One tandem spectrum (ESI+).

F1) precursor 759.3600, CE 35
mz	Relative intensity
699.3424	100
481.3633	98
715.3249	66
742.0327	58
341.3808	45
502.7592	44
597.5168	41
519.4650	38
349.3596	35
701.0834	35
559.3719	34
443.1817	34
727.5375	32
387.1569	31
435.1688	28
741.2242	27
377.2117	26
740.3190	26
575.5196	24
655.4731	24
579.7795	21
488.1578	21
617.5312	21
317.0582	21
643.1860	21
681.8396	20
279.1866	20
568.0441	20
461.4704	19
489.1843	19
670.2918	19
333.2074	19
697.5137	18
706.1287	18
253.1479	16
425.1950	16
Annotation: Formula candidates: C42H55N4O5S2+ (44% of fragment height). Retention 97.9 min.

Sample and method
Listed for the study as a whole: Petroselinum crispum, blank sample
MS platform: LTQ-FT (Thermo Fisher Scientific)
Sample: tissue: shoot; cultivar: Paramount; organism: Petroselinum crispum; treatment: greenhouse grown
Study: LC-MS analysis of parsley
